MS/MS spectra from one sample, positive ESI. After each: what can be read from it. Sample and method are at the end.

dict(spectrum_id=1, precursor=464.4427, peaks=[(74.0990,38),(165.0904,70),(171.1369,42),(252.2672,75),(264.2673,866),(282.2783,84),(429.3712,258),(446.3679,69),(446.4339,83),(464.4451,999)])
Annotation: Probably Cer 30:1;O2, C30H59NO3, as [M+H-H2O]+. Confidence 0.70. RT = 5.5 min.
Peak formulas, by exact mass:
  165.0904 C10H13O2+
  171.1369 C10H19O2+
  252.2672 C17H34N+
  264.2673 C18H34N+
  282.2783 C18H36NO+
  446.4339 C30H56NO+
  464.4451 precursor

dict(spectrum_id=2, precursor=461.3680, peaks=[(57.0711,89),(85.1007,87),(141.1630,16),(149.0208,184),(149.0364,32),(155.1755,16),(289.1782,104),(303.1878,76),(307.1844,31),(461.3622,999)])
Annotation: Low-mass fragments fit 141.1630 C10H21+, 85.1007 C6H13+. Formula: undetermined. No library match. RT = 5.8 min

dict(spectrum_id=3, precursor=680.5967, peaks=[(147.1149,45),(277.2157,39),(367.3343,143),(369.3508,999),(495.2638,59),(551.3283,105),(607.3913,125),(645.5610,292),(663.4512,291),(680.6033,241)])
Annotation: Ion C45H78NO3+, likely [M+NH4]+ of C45H74O3; structure open. Class: Steroids and steroid derivatives. Confidence 0.98. RT = 9.1 min.
Peak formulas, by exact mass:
  367.3343 C27H43+
  369.3508 C27H45+
  645.5610 C45H73O2+
  680.6033 precursor

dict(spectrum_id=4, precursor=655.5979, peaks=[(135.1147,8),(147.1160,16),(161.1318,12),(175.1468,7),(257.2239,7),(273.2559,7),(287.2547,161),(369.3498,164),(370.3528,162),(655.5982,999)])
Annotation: Low-mass fragments fit 161.1318 C12H17+, 147.1160 C11H15+. Formula: undetermined. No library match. RT = 10.8 min

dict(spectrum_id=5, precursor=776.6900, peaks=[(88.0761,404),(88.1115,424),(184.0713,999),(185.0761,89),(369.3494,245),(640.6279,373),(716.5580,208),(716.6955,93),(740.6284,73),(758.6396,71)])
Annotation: Low-mass fragments fit 88.1115 C5H14N+, 88.0761 C4H10NO+. Formula: undetermined. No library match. RT = 9.2 min

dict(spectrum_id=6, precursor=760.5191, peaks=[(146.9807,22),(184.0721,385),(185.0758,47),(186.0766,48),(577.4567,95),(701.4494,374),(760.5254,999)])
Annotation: Tentative composition C42H76NNaO7P+. Class: Glycerophospholipids. Confidence 0.78. RT = 6.1 min.
Peak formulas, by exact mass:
  146.9807 C2H5NaO4P+
  701.4494 C39H67NaO7P+
  760.5254 precursor

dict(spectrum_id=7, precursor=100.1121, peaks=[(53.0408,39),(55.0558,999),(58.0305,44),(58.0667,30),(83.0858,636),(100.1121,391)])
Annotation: Composition C6H14N+; not identified further. RT = 9.6 min

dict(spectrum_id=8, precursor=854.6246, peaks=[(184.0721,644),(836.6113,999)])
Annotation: Tentatively the lipid PC 40:4;O (C48H88NO9P, [M+H]+). Confidence 0.68. RT = 5.8 min.
Peak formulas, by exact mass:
  184.0721 C5H15NO4P+
  836.6113 C48H87NO8P+

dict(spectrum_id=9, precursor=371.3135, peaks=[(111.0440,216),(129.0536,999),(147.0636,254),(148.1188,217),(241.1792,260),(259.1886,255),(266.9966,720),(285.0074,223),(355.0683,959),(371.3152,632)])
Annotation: Formula: undetermined. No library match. RT = 9.5 min

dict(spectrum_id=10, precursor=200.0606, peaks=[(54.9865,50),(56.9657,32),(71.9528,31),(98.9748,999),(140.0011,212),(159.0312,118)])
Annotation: Reads as calcium adduct ion (CaC7H14NO3+). Confidence 0.58. RT = 8.6 min

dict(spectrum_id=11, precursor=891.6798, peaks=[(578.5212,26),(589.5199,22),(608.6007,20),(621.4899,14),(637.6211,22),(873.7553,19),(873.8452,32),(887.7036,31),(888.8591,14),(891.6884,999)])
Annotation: Composition C55H96KO6+; not identified further. This ion alone may not settle the call. RT = 10.1 min

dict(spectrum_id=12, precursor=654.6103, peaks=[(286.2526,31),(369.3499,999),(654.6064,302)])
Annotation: Tentative composition C42H81NNaO2+. This ion alone may not settle the call. Confidence 0.76. RT = 10.8 min

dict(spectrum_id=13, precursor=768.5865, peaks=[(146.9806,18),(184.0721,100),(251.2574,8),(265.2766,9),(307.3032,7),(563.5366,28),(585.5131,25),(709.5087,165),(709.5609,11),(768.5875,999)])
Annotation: Tentative composition C42H84NNaO7P+. Class: Glycerophospholipids. Confidence 0.72. RT = 7.9 min.
Peak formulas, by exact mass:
  146.9806 C2H5NaO4P+
  709.5087 C39H75NaO7P+
  768.5875 precursor

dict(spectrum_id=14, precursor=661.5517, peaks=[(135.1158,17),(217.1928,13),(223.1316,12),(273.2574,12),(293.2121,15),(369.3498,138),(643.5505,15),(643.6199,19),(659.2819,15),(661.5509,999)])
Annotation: Tentative composition C45H73O3+. This scan alone may not settle the call. Confidence 0.64. RT = 10.2 min.
Peak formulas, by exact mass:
  135.1158 C10H15+
  223.1316 C13H19O3+
  273.2574 C20H33+
  293.2121 C18H29O3+
  369.3498 C27H45+
  661.5509 precursor

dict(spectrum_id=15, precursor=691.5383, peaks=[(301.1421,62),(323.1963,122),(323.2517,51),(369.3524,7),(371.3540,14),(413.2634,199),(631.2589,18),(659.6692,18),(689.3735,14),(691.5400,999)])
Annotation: Ranked ion formulas (unconfirmed): C37H76N2O7P+ (score 0.24, explains 80%). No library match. RT = 10.0 min

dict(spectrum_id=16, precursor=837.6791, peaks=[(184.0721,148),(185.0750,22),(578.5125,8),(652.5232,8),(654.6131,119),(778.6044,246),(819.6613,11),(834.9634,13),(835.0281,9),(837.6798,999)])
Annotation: Probably SM 42:1;O2, C47H95N2O6P, as [M+Na]+. Confidence 0.77. RT = 9.6 min.
Peak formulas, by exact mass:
  778.6044 C44H86NNaO6P+
  837.6798 precursor

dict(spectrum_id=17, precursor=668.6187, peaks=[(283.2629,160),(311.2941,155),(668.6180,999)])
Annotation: Tentative composition C41H82NO5+. RT = 7.4 min.
Peak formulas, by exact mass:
  283.2629 C18H35O2+
  311.2941 C20H39O2+
  668.6180 precursor

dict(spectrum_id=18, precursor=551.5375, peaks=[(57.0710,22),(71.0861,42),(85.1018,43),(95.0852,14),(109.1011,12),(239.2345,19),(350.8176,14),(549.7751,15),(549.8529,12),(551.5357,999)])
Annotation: Low-mass fragments fit 109.1011 C8H13+, 95.0852 C7H11+, 85.1018 C6H13+, 71.0861 C5H11+. Formula: undetermined. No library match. RT = 11.4 min

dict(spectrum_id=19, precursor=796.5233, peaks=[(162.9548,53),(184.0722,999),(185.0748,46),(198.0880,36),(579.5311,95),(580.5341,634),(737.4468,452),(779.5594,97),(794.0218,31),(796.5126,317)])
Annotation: Probably PC 34:2, C42H80NO8P, as [M+K]+. This ion alone may not settle the call. Confidence 0.79. RT = 6.5 min.
Peak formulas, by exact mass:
  162.9548 C2H5KO4P+
  579.5311 C37H71O4+
  737.4468 C39H71KO8P+

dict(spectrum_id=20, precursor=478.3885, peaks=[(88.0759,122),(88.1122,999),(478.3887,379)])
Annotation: Tentative composition C29H52NO4+. Confidence 0.74. RT = 12.1 min.
Peak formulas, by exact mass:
  88.0759 C4H10NO+
  88.1122 C5H14N+
  478.3887 precursor

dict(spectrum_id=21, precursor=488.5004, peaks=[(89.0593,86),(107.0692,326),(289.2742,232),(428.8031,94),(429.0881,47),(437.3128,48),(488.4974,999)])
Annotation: Low-mass fragments fit 107.0692 C4H11O3+, 89.0593 C4H9O2+. Formula: undetermined. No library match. RT = 8.1 min

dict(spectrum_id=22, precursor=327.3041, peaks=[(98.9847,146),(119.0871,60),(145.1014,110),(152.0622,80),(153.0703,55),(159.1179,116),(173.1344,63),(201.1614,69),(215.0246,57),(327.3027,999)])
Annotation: Low-mass fragments fit 145.1014 C11H13+. Formula: undetermined. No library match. RT = 10.7 min

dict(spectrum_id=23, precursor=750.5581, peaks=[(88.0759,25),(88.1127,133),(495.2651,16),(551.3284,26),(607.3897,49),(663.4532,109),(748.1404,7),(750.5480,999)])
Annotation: Low-mass fragments fit 88.1127 C5H14N+, 88.0759 C4H10NO+. Formula: undetermined. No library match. RT = 7.6 min

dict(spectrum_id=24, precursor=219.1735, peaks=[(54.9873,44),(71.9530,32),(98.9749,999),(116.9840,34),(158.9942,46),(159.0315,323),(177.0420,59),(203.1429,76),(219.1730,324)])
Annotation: Tentative composition C15H23O+. This spectrum alone may not be enough to confirm it. Some main peaks are unassigned, so the spectrum may be mixed. RT = 8.5 min

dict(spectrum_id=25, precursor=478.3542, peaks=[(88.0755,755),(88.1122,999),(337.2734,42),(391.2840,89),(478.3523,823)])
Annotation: Low-mass fragments fit 88.1122 C5H14N+, 88.0755 C4H10NO+. Ranked ion formulas (unconfirmed): C28H48NO5+ (score 0.42, explains 81%). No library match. RT = 5.5 min

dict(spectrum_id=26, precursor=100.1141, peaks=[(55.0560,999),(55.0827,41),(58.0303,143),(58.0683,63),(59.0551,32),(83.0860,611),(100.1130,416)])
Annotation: Losses from the precursor: C2H7N to 55.0560. Low-mass fragments fit 83.0860 C6H11+. Formula: undetermined. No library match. RT = 11.2 min

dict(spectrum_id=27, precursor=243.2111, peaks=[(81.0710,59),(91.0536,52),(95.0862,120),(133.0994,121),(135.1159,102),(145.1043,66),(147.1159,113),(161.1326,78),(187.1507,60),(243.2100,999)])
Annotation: Composition C18H27+; not identified further. Confidence 1.00. RT = 9.2 min.
Peak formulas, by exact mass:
  91.0536 C7H7+
  95.0862 C7H11+
  135.1159 C10H15+
  147.1159 C11H15+
  161.1326 C12H17+
  243.2100 precursor

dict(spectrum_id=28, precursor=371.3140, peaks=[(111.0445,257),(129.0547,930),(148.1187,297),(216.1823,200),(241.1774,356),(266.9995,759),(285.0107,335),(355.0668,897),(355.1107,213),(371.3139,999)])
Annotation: Ion C22H43O4+, likely [M+H]+ of C22H42O4; structure open. RT = 8.0 min

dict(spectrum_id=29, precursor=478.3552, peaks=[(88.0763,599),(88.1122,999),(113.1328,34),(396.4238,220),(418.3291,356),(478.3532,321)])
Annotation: Low-mass fragments fit 88.1122 C5H14N+, 88.0763 C4H10NO+. Ranked ion formulas (unconfirmed): C28H48NO5+ (score 0.22, explains 84%). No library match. RT = 7.9 min

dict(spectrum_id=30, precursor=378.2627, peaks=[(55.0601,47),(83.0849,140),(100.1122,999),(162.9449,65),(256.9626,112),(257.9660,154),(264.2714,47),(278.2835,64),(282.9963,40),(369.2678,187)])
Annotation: Low-mass fragments fit 100.1122 C6H14N+, 83.0849 C6H11+. Ranked ion formulas (unconfirmed): C22H36NO4+ (score 0.20, explains 33%). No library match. RT = 6.2 min

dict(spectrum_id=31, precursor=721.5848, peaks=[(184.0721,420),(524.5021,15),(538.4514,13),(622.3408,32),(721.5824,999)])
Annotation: Probably SM 34:0;O3, C39H81N2O7P, as [M+H]+. Confidence 0.81. RT = 5.5 min.
Peak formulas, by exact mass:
  184.0721 C5H15NO4P+
  721.5824 precursor

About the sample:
Organism: Ovis aries
Material: plasma
Treatment: gestational BPA
Dose: medium
Data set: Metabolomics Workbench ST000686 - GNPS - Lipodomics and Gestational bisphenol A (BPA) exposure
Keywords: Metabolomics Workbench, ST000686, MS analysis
